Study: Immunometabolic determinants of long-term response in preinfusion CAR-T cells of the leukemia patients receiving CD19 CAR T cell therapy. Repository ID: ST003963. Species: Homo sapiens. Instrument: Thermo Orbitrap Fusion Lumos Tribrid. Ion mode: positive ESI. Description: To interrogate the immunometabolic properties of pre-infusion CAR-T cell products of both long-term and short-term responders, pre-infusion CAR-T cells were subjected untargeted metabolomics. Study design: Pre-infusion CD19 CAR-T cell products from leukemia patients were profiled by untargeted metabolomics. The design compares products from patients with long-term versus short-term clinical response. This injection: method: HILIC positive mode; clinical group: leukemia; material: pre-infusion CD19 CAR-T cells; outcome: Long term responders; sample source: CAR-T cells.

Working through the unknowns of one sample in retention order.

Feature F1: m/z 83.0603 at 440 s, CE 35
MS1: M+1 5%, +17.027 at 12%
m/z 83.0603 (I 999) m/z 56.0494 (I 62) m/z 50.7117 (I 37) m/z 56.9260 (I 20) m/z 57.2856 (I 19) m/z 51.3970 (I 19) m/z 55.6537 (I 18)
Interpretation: The ion is C4H7N2+. A better scan would help confirm this.

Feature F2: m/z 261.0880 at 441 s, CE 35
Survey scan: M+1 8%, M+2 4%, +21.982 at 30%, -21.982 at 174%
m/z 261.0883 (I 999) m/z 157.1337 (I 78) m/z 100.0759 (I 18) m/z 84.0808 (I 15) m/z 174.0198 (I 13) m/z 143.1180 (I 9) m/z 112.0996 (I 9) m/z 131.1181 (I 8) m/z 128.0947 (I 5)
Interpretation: [M+Na]+ of C8H18N2O4S, probably 4-(2-Hydroxyethyl)-1-piperazineethanesulfonic acid, O=S(=O)(O)CCN1CCN(CCO)CC1. Class: Diazinanes. Estimated probability 0.88.
Structure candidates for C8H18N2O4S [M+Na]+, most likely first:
  4-(2-Hydroxyethyl)-1-piperazineethanesulfonic acid, O=S(=O)(O)CCN1CCN(CCO)CC1 (0.88)
  none of these (0.12)
Peak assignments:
  84.0808: C5H10N+
  100.0759: C5H10NO+
  131.1181: C6H15N2O+
  143.1180: C7H15N2O+
  157.1337: C8H17N2O+
  174.0198: C4H9NNaO3S+
  261.0883: C8H18N2NaO4S+ (precursor)

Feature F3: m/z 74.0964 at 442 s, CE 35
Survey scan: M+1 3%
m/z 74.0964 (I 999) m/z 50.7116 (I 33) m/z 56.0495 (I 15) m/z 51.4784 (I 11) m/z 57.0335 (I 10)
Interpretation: The ion is C4H12N+. Possibly formed in the source.

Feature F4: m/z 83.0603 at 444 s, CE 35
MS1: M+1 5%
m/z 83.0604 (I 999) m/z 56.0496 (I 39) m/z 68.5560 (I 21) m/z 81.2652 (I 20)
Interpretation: The ion is C4H7N2+. A better scan would help confirm this.

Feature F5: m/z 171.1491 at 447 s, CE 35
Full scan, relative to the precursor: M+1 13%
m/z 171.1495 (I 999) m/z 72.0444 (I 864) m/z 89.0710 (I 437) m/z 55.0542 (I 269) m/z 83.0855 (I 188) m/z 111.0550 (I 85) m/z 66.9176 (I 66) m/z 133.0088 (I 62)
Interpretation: Likely formula C9H18N2O ([M+H]+, ion C9H19N2O+). Estimated probability 0.88.
Structure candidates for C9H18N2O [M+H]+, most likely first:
  3-Cyclohexyl-1,1-dimethylurea, CN(C)C(=O)NC1CCCCC1 (0.14)
  none of these (0.86)
Peak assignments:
  55.0542: C4H7+
  72.0444: C3H6NO+
  83.0855: C6H11+
  89.0710: C3H9N2O+
  171.1495: C9H19N2O+ (precursor)

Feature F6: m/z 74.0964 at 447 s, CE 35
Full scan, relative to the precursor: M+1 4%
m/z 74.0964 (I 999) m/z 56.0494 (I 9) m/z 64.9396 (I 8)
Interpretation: The ion is C4H12N+. A better scan would help confirm this.

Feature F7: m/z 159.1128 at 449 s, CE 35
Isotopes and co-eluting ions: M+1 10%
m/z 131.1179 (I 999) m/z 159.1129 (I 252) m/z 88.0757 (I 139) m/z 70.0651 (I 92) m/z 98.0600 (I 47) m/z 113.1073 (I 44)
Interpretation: [M+H]+ of C7H14N2O2, probably 4-(2-hydroxyethyl)piperazine-1-carbaldehyde, O=CN1CCN(CCO)CC1. Class: Diazinanes. Estimated probability 0.74.
Structure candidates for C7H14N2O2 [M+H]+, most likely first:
  4-(2-hydroxyethyl)piperazine-1-carbaldehyde, O=CN1CCN(CCO)CC1 (0.74)
  1-(2-hydroxyethyl)-3-methylpiperazin-2-one, CC1NCCN(CCO)C1=O (0.03)
  none of these (0.23)
Peak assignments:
  70.0651: C4H8N+
  88.0757: C4H10NO+
  98.0600: C5H8NO+
  113.1073: C6H13N2+
  131.1179: C6H15N2O+
  159.1129: C7H15N2O2+ (precursor)

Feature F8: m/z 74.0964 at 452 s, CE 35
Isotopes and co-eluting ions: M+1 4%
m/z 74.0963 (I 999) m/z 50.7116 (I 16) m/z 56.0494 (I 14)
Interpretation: Ion formula probably C4H12N+. A better scan would help confirm this.

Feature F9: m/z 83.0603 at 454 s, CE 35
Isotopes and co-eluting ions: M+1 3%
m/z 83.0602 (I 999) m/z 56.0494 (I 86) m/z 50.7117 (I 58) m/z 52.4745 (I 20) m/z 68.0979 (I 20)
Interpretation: The ion is C4H7N2+. A better scan would help confirm this.

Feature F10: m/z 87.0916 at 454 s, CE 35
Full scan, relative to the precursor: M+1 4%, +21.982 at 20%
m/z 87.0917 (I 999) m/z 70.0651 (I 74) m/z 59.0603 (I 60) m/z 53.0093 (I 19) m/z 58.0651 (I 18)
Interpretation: Likely formula C4H10N2 ([M+H]+, ion C4H11N2+). Estimated probability 0.77.
Structure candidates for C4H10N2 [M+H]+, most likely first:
  Piperazine, C1CNCCN1 (0.24)
  2-methylazetidin-2-amine, CC1(N)CCN1 (0.09)
  1,3-dimethylaziridin-2-amine, CC1C(N)N1C (0.08)
  none of these (0.59)
Peak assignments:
  58.0651: C3H8N+
  59.0603: C2H7N2+
  70.0651: C4H8N+
  87.0917: C4H11N2+ (precursor)

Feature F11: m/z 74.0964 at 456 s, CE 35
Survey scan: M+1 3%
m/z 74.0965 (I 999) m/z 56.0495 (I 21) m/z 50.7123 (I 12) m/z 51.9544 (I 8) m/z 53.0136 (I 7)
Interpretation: The ion is C4H12N+. Possibly formed in the source.

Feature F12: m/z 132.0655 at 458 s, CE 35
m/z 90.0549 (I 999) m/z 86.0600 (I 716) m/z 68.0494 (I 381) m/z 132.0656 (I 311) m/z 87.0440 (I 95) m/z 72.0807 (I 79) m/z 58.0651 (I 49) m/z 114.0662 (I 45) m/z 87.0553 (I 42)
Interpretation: [M+H]+ of C5H9NO3, probably N-acetylalanine, CC(=O)NC(C)C(=O)O. Class: Carboxylic acids and derivatives. Estimated probability 0.72. The spectrum may be mixed.
Structure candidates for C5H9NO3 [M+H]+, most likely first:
  N-acetylalanine, CC(=O)NC(C)C(=O)O (0.72)
  none of these (0.28)
Peak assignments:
  58.0651: C3H8N+
  68.0494: C4H6N+
  86.0600: C4H8NO+
  87.0440: C4H7O2+
  90.0549: C3H8NO2+
  132.0656: C5H10NO3+ (precursor)

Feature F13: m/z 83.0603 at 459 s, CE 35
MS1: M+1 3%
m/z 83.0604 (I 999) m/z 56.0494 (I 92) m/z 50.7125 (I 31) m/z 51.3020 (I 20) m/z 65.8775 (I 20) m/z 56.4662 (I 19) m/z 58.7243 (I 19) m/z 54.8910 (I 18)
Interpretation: The ion is C4H7N2+. A better scan would help confirm this.

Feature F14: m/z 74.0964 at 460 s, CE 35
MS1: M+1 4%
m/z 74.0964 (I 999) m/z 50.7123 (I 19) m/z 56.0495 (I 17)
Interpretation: The ion is C4H12N+. A better scan would help confirm this.

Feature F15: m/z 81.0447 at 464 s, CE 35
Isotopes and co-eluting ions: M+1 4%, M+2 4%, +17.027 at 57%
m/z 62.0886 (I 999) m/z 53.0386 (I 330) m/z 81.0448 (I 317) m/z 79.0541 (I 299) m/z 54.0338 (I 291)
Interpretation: Ion formula probably C4H5N2+. A better scan would help confirm this.
